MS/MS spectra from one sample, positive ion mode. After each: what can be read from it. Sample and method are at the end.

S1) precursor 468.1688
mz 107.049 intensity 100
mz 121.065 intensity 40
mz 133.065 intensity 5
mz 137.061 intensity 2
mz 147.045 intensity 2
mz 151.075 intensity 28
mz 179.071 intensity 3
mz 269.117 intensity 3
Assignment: Low-mass fragments fit 151.075 C9H11O2+, 121.065 C8H9O+, 107.049 C7H7O+. Ranked ion formulas (unconfirmed): C25H27ClN3O4+ (96% of fragment height). It comes off at 180 s.

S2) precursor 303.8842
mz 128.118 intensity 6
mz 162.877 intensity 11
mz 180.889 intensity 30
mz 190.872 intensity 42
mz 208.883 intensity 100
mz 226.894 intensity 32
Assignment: Reads as inorganic or metal-containing ion. Estimated probability 0.80. It comes off at 181 s.

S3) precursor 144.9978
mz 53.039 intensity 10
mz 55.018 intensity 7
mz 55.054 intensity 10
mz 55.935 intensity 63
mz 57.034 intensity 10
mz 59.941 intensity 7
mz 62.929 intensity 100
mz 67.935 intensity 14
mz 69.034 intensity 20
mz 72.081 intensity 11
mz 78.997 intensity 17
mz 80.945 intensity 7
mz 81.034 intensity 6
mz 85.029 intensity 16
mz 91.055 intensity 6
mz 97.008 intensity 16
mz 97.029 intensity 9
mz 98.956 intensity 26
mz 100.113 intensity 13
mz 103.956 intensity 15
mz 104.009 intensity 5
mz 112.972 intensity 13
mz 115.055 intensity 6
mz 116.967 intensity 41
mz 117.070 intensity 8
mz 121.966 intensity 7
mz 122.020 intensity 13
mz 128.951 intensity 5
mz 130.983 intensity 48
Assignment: Reads as inorganic or metal-containing ion. Estimated probability 0.80. It comes off at 173 s.

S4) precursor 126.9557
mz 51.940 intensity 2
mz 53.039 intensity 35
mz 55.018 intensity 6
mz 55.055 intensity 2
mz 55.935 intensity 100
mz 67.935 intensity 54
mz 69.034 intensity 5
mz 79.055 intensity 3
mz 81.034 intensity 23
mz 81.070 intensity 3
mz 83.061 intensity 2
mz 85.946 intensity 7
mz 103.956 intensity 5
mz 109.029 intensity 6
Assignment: No confident match or formula. It comes off at 172 s.

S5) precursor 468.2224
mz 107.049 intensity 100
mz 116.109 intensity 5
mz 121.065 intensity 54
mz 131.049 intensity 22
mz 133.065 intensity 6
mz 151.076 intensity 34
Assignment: Low-mass fragments fit 151.076 C9H11O2+, 121.065 C8H9O+, 107.049 C7H7O+. Ranked ion formulas (unconfirmed): C23H34NO9+ (93% of fragment height). It comes off at 178 s.

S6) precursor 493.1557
mz 85.028 intensity 12 (C4H5O2+)
mz 181.050 intensity 13 (C9H9O4+)
mz 193.050 intensity 15 (C10H9O4+)
mz 205.050 intensity 34 (C11H9O4+)
mz 211.060 intensity 8 (C10H11O5+)
mz 217.050 intensity 31 (C12H9O4+)
mz 219.029 intensity 7 (C11H7O5+)
mz 219.065 intensity 6 (C12H11O4+)
mz 221.045 intensity 16 (C11H9O5+)
mz 223.061 intensity 45 (C11H11O5+)
mz 231.066 intensity 10
mz 235.061 intensity 58 (C12H11O5+)
mz 241.050 intensity 6 (C14H9O4+)
mz 243.066 intensity 7
mz 245.081 intensity 5 (C14H13O4+)
mz 247.060 intensity 93 (C13H11O5+)
mz 259.061 intensity 95 (C14H11O5+)
mz 271.061 intensity 25 (C15H11O5+)
mz 273.076 intensity 21
mz 277.072 intensity 57
mz 283.061 intensity 18
mz 285.077 intensity 7
mz 289.072 intensity 100
mz 297.077 intensity 11
mz 301.071 intensity 62
mz 307.082 intensity 19
mz 313.071 intensity 63 (C17H13O6+)
mz 319.081 intensity 12
mz 325.072 intensity 29
mz 327.087 intensity 5
mz 343.081 intensity 22 (C18H15O7+)
mz 355.082 intensity 31
mz 367.082 intensity 11
mz 373.092 intensity 22 (C19H17O8+)
mz 385.093 intensity 5
mz 391.101 intensity 8 (C19H19O9+)
Assignment: Likely formula C20H28O14 ([M+H]+, ion C20H29O14+). Class: Organooxygen compounds. Estimated probability 0.97. It comes off at 182 s.
Ranked candidates for C20H28O14 [M+H]+: CC(=O)c1c(O)c(C2OC(CO)C(O)C(O)C2O)c(O)c(C2OC(CO)C(O)C(O)C2O)c1O (49%) | none of these (51%)

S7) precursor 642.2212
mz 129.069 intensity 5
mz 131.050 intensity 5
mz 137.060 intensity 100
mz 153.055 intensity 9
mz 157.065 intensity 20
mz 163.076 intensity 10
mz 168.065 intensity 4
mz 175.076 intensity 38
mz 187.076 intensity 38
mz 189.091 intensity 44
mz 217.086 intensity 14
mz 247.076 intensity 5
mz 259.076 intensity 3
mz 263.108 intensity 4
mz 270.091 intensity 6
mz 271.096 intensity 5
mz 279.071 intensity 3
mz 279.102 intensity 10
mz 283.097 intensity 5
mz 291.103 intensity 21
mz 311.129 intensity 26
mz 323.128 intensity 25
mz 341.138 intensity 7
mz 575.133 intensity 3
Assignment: Low-mass fragments fit 153.055 C8H9O3+, 137.060 C8H9O2+, 129.069 C10H9+. It comes off at 178 s.

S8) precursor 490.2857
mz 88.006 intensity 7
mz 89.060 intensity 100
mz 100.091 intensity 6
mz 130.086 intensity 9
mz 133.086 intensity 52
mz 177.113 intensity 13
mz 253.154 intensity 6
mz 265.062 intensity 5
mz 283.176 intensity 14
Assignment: Low-mass fragments fit 133.086 C6H13O3+, 130.086 C6H12NO2+, 89.060 C4H9O2+. Possible markers: 133.086 (polyethylene glycol unit), 89.060 (polyethylene glycol unit). It comes off at 179 s.

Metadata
Species: Piper
Acquired on: Orbitrap ID-X
Preparation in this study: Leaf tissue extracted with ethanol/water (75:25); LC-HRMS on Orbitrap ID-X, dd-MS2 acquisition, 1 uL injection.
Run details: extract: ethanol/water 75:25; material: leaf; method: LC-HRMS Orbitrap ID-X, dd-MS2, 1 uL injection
Study: Piper Plants LC-HRMS Screening
Repository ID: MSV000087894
